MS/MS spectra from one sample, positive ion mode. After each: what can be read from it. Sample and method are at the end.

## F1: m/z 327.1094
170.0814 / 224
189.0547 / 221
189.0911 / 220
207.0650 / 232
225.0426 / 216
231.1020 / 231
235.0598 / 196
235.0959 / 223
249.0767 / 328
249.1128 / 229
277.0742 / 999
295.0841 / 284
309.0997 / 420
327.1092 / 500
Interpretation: Mass differences fit H2O to 309.0997, CH4O to 295.0841. Eluted at 3.4 min.

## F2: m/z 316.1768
179.0708 / 439
203.1071 / 562 [C13H15O2+ loss of C2H11NO4]
207.0656 / 624
221.0819 / 438 [C12H13O4+ loss of C3H13NO2]
221.1176 / 563 [C13H17O3+ loss of C2H9NO3]
235.1333 / 625 [C14H19O3+ loss of CH7NO3]
239.0918 / 549 [C12H15O5+ loss of C3H11NO]
249.1124 / 771 [C14H17O4+ loss of CH9NO2]
253.1437 / 412 [C14H21O4+ loss of CH5NO2]
263.1284 / 633 [C15H19O4+ loss of 2 H2O + NH3]
267.0871 / 999
267.1231 / 496 [C14H19O5+ loss of CH7NO]
281.1389 / 996 [C15H21O5+ loss of H2O + NH3]
299.1495 / 452 [C15H23O6+ loss of NH3]
Interpretation: Likely formula C15H22O6 ([M+NH4]+, ion C15H26NO6+). Eluted at 4.0 min.

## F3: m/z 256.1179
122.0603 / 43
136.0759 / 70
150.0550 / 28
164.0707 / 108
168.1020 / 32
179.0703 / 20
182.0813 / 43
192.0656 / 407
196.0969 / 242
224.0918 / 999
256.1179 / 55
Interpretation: Probably not a sample metabolite as such: calcium adduct ion, CaC9H23NO3Na+. Eluted at 3.4 min.

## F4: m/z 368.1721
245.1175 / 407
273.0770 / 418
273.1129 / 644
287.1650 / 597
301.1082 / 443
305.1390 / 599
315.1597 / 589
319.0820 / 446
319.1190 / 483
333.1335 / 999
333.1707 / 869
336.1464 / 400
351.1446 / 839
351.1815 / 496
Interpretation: Probably not a sample metabolite as such: calcium adduct ion, CaC14H32O8+. Eluted at 4.0 min.

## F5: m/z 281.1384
161.0598 / 388 [C10H9O2+ loss of C5H12O3]
161.0962 / 285 [C11H13O+ loss of C4H8O4]
175.0756 / 376 [C11H11O2+ loss of C4H10O3]
175.1118 / 294 [C12H15O+ loss of C3H6O4]
189.0548 / 251
189.0912 / 238 [C12H13O2+ loss of C3H8O3]
203.1069 / 380 [C13H15O2+ loss of C2H6O3]
203.1433 / 286 [C14H19O+ loss of CH2O4]
221.0813 / 480 [C12H13O4+ loss of C3H8O]
221.1168 / 347 [C13H17O3+ loss of C2H4O2]
231.1381 / 999
249.1127 / 250 [C14H17O4+ loss of CH4O]
263.1284 / 214 [C15H19O4+ loss of H2O]
281.1388 / 221 [precursor]
Interpretation: Composition C15H21O5+; not identified further. Eluted at 4.1 min.

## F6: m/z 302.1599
84.0815 / 233
109.0289 / 396 [C6H5O2+ loss of C8H19NO4]
113.0601 / 531 [C6H9O2+ loss of C8H15NO4]
141.0548 / 242 [C7H9O3+ loss of C7H15NO3]
144.1021 / 592
189.0914 / 158 [C12H13O2+ loss of C2H11NO4]
192.1020 / 325 [C11H14NO2+ loss of C3H10O4]
207.1019 / 176 [C12H15O3+ loss of C2H9NO3]
249.1128 / 161 [C14H17O4+ loss of 2 H2O + NH3]
249.1492 / 198
252.1232 / 999 [C13H18NO4+ loss of CH6O2]
267.1233 / 264 [C14H19O5+ loss of H2O + NH3]
267.1597 / 241
270.1340 / 243 [C13H20NO5+ loss of CH4O]
Interpretation: Best ion formula, uncertain: C14H24NO6+. A better scan would help confirm this. Eluted at 3.7 min.

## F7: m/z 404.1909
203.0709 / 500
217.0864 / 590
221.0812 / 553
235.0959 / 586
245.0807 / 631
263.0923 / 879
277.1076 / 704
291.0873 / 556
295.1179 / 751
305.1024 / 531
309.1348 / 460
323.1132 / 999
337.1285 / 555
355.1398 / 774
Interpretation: Probably not a sample metabolite as such: calcium adduct ion, CaC12H34N3O9+. Eluted at 4.5 min.

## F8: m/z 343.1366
163.0756 / 545 [C10H11O2+ loss of C6H12O6]
177.0916 / 525 [C11H13O2+ loss of C5H10O6]
187.0755 / 534 [C12H11O2+ loss of C4H12O6]
191.0707 / 820 [C11H11O3+ loss of C5H12O5]
205.0506 / 506
205.0860 / 784 [C12H13O3+ loss of C4H10O5]
219.0664 / 484
223.0956 / 505
233.0809 / 999 [C13H13O4+ loss of C3H10O4]
237.0755 / 564 [C12H13O5+ loss of C4H10O3]
251.0550 / 717
251.0909 / 781 [C13H15O5+ loss of C3H8O3]
265.1068 / 728 [C14H17O5+ loss of C2H6O3]
279.0869 / 570 [C14H15O6+ loss of C2H8O2]
Interpretation: Best ion formula, uncertain: C16H23O8+. Another ion of the same compound would help confirm this. Eluted at 4.0 min.

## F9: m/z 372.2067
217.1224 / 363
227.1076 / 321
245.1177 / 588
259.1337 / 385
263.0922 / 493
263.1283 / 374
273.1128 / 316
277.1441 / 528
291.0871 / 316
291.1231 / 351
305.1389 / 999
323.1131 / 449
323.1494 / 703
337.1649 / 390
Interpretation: Probably not a sample metabolite as such: calcium adduct ion, CaC17H34NO5+. Eluted at 4.4 min.

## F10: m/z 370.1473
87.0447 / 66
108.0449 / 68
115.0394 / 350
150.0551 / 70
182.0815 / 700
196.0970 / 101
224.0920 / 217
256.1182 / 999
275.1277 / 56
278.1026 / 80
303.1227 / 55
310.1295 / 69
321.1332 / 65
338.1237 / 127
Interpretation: Mass differences fit CH4O to 338.1237, C6H10O4 to 224.0920. Low-mass fragments fit 115.0394 C5H7O3+, 87.0447 C4H7O2+. Tentative formulas, best first: C17H24NO8+ (94% of fragment height). Eluted at 4.4 min.

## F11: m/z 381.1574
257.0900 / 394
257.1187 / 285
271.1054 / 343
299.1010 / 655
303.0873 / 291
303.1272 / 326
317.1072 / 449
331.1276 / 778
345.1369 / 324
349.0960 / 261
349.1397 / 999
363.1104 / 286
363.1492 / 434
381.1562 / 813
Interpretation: Composition C19H25O8+; not identified further. A better scan would help confirm this. Eluted at 3.4 min.

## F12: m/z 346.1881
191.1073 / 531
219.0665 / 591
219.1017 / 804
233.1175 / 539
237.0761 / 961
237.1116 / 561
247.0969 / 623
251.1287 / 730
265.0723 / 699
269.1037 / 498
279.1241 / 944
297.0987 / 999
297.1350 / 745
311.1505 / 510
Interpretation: Probably not a sample metabolite as such: calcium adduct ion, CaC13H33NO5Na+. Eluted at 4.3 min.

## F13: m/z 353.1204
201.0914 / 436 [C13H13O2+ loss of C4H8O6]
215.0706 / 565 [C13H11O3+ loss of C4H10O5]
215.1070 / 472 [C14H15O2+ loss of C3H6O6]
229.0867 / 419 [C14H13O3+ loss of C3H8O5]
233.0797 / 427
247.0963 / 489 [C14H15O4+ loss of C3H6O4]
257.1184 / 416 [C16H17O3+ loss of CH4O5]
275.0923 / 738 [C15H15O5+ loss of C2H6O3]
275.1285 / 430 [C16H19O4+ loss of CH2O4]
289.1442 / 441
303.0876 / 421 [C16H15O6+ loss of CH6O2]
317.1391 / 453
335.1505 / 525
353.1220 / 999 [precursor]
Interpretation: Best ion formula, uncertain: C17H21O8+. Eluted at 3.6 min.

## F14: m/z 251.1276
107.0860 / 296 [C8H11+ loss of C6H8O4]
145.1014 / 379 [C11H13+ loss of C3H6O4]
149.0961 / 361 [C10H13O+ loss of C4H6O3]
163.1120 / 333 [C11H15O+ loss of C3H4O3]
173.0963 / 349 [C12H13O+ loss of C2H6O3]
177.0912 / 392 [C11H13O2+ loss of C3H6O2]
191.0708 / 487 [C11H11O3+ loss of C3H8O]
191.1068 / 659 [C12H15O2+ loss of C2H4O2]
205.1229 / 324 [C13H17O2+ loss of CH2O2]
209.1172 / 308 [C12H17O3+ loss of C2H2O]
219.1017 / 383 [C13H15O3+ loss of CH4O]
233.1180 / 402 [C14H17O3+ loss of H2O]
233.1537 / 715
251.1283 / 999 [precursor]
Interpretation: Likely formula C14H18O4 ([M+H]+, ion C14H19O4+). Eluted at 4.3 min.

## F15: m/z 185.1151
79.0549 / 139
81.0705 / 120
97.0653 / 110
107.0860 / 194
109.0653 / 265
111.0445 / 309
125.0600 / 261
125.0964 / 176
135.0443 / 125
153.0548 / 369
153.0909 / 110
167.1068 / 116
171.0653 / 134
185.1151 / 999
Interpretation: Not annotated. Eluted at 3.5 min.

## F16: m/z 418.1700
217.0862 / 517 [C13H13O3+]
245.0809 / 420
263.0923 / 427
273.0759 / 473 [C15H13O5+ loss of C3H15NO5]
277.1080 / 539 [C15H17O5+ loss of C3H11NO5]
291.0867 / 606 [C15H15O6+ loss of C3H13NO4]
305.1024 / 750 [C16H17O6+ loss of C2H11NO4]
323.1131 / 730 [C16H19O7+ loss of C2H9NO3]
333.0974 / 448 [C17H17O7+ loss of CH11NO3]
337.1286 / 683 [C17H21O7+ loss of CH7NO3]
351.1081 / 999 [C17H19O8+ loss of CH9NO2]
365.1218 / 492
369.1190 / 526 [C17H21O9+ loss of CH7NO]
383.1331 / 783 [C18H23O9+ loss of H2O + NH3]
Interpretation: Likely formula C18H24O10 ([M+NH4]+, ion C18H28NO10+). Eluted at 3.6 min.

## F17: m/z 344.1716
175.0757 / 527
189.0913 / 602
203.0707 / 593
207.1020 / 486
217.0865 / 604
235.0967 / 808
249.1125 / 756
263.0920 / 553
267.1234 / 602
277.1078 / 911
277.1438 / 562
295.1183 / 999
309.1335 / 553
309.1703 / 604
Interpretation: Probably not a sample metabolite as such: calcium adduct ion, CaC13H31NO5Na+. Eluted at 4.3 min.

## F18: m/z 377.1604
109.0652 / 235 [C7H9O+]
137.0602 / 227 [C8H9O2+]
157.1014 / 223 [C12H13+]
211.1127 / 244 [C15H15O+ loss of C5H10O6]
253.1220 / 219 [C17H17O2+ loss of C3H8O5]
271.0980 / 256 [C16H15O4+ loss of C4H10O3]
271.1330 / 310 [C17H19O3+ loss of C3H6O4]
299.1294 / 337 [C18H19O4+ loss of C2H6O3]
317.1040 / 220 [C17H17O6+ loss of C3H8O]
317.1402 / 296 [C18H21O5+ loss of C2H4O2]
345.1370 / 248 [C19H21O6+ loss of CH4O]
359.1506 / 393 [C20H23O6+ loss of H2O]
359.1869 / 315
377.1591 / 999 [precursor]
Interpretation: Likely formula C20H24O7 ([M+H]+, ion C20H25O7+). Eluted at 4.0 min.

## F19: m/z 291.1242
157.1012 / 328 [C12H13+ loss of C4H6O5]
185.0965 / 310 [C13H13O+ loss of C3H6O4]
203.1065 / 257 [C13H15O2+ loss of C3H4O3]
213.0552 / 326 [C13H9O3+ loss of C3H10O2]
213.0913 / 324 [C14H13O2+ loss of C2H6O3]
231.0645 / 564
231.1004 / 418
245.0815 / 274 [C14H13O4+ loss of C2H6O]
245.1167 / 375 [C15H17O3+ loss of CH2O2]
259.0580 / 278
273.0770 / 388
273.1140 / 324 [C16H17O4+ loss of H2O]
273.1468 / 268
291.1245 / 999 [precursor]
Interpretation: Composition C16H19O5+; not identified further. Eluted at 3.7 min.

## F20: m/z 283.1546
149.0963 / 445 [C10H13O+ loss of C5H10O4]
163.0755 / 817 [C10H11O2+ loss of C5H12O3]
163.1120 / 425 [C11H15O+ loss of C4H8O4]
177.0912 / 462 [C11H13O2+ loss of C4H10O3]
191.0705 / 999
205.0865 / 492 [C12H13O3+ loss of C3H10O2]
205.1226 / 847 [C13H17O2+ loss of C2H6O3]
209.0449 / 352
209.0813 / 363 [C11H13O4+ loss of C4H10O]
219.0656 / 374
223.0967 / 710 [C12H15O4+ loss of C3H8O]
233.1175 / 654 [C14H17O3+ loss of CH6O2]
251.0919 / 577
265.1443 / 646 [C15H21O4+ loss of H2O]
Interpretation: Likely formula C15H22O5 ([M+H]+, ion C15H23O5+). Eluted at 4.0 min.

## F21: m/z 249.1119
147.0806 / 495 [C10H11O+ loss of C4H6O3]
161.0600 / 419 [C10H9O2+ loss of C4H8O2]
161.0963 / 681 [C11H13O+ loss of C3H4O3]
175.0750 / 500 [C11H11O2+ loss of C3H6O2]
189.0549 / 769 [C11H9O3+ loss of C3H8O]
189.0912 / 947 [C12H13O2+ loss of C2H4O2]
189.1274 / 667
203.1068 / 398 [C13H15O2+ loss of CH2O2]
203.1433 / 494
217.0498 / 711
231.1022 / 467 [C14H15O3+ loss of H2O]
231.1380 / 999
235.0603 / 622
249.1127 / 889 [precursor]
Interpretation: Composition C14H17O4+; not identified further. Eluted at 4.1 min.

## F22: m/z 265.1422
159.0808 / 174 [C11H11O+ loss of C4H10O3]
163.0754 / 226 [C10H11O2+ loss of C5H10O2]
177.0912 / 219 [C11H13O2+ loss of C4H8O2]
187.0756 / 169 [C12H11O2+ loss of C3H10O2]
187.1118 / 193 [C13H15O+ loss of C2H6O3]
205.0433 / 999
205.0852 / 364
205.1224 / 223 [C13H17O2+ loss of C2H4O2]
219.1019 / 269 [C13H15O3+ loss of C2H6O]
219.1376 / 235 [C14H19O2+ loss of CH2O2]
233.0397 / 239
233.0804 / 190
247.1335 / 285 [C15H19O3+ loss of H2O]
265.1440 / 391 [precursor]
Interpretation: Composition C15H21O4+; not identified further. Eluted at 3.8 min.

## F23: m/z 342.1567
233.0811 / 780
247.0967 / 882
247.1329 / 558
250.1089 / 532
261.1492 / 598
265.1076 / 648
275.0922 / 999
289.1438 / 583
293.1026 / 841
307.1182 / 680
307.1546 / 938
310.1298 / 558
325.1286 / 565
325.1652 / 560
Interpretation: Reads as metal adduct ion. Eluted at 4.0 min.

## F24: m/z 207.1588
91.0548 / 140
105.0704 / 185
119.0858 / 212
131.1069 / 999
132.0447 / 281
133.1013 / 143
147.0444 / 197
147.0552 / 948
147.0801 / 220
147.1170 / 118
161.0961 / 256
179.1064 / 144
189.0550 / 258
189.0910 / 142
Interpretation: Likely formula C10H22O4 ([M+H]+, ion C10H23O4+). Much of the strong signal is not assigned to this ion. Eluted at 3.4 min.

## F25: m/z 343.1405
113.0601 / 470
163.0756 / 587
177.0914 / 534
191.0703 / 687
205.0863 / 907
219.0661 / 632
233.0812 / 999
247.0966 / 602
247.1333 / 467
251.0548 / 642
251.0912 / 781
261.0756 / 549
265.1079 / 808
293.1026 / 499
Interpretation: Reads as metal adduct ion. Eluted at 3.9 min.

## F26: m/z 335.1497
215.1064 / 433 [C14H15O2+ loss of C4H8O4]
229.0973 / 716
229.1228 / 377 [C15H17O2+ loss of C3H6O4]
243.0634 / 389
243.0998 / 402
257.1170 / 365 [C16H17O3+ loss of C2H6O3]
257.1541 / 372 [C17H21O2+ loss of CH2O4]
261.1219 / 381
275.0931 / 544 [C15H15O5+ loss of C3H8O]
275.1291 / 443 [C16H19O4+ loss of C2H4O2]
303.1284 / 548
303.1606 / 366
317.1757 / 367
335.1484 / 999 [precursor]
Interpretation: Likely formula C18H22O6 ([M+H]+, ion C18H23O6+). Eluted at 4.4 min.

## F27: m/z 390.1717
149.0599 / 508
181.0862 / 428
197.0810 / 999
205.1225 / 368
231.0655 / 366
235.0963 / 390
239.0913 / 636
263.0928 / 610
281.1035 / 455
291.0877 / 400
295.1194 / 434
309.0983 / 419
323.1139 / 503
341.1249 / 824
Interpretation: No annotation. Eluted at 4.1 min.

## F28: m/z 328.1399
108.0449 / 431
182.0814 / 999 [C9H12NO3+ loss of C6H10O4]
233.0813 / 493 [C13H13O4+ loss of C2H9NO3]
233.1170 / 375 [C14H17O3+ loss of CH5NO4]
236.0915 / 489 [C12H14NO4+ loss of C3H8O3]
247.1329 / 376
275.1284 / 433
279.0871 / 345 [C14H15O6+ loss of CH7NO]
293.1027 / 484 [C15H17O6+ loss of H2O + NH3]
293.1390 / 848
296.1141 / 670 [C14H18NO6+ loss of CH4O]
310.1303 / 422 [C15H20NO6+ loss of H2O]
311.1134 / 472 [C15H19O7+ loss of NH3]
311.1497 / 385
Interpretation: Best ion formula, uncertain: C15H22NO7+. A better scan would help confirm this. Eluted at 3.6 min.

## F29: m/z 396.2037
255.1385 / 380 [C17H19O2+ loss of C3H11NO5]
273.1459 / 390
283.1339 / 447 [C18H19O3+ loss of C2H11NO4]
287.0919 / 403
301.1074 / 387 [C17H17O5+ loss of C3H13NO2]
301.1440 / 753 [C18H21O4+ loss of C2H9NO3]
319.1185 / 416 [C17H19O6+ loss of C3H11NO]
329.1388 / 808 [C19H21O5+ loss of CH9NO2]
333.1706 / 525 [C19H25O5+ loss of CH5NO2]
347.1164 / 436
347.1482 / 551 [C19H23O6+ loss of CH7NO]
361.1653 / 999 [C20H25O6+ loss of H2O + NH3]
361.2026 / 385
379.1767 / 647 [C20H27O7+ loss of NH3]
Interpretation: Likely formula C20H26O7 ([M+NH4]+, ion C20H30NO7+). A better scan would help confirm this. Eluted at 4.3 min.

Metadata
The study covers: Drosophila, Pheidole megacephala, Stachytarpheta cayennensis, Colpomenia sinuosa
Instrument: Q Exactive
Sample: extract: methanol (100%); method: C18 reverse phase, positive mode, Q Exactive; latitude and longitude as deposited: 21.64 N, 158.06 W; material: seawater dissolved organic matter
Data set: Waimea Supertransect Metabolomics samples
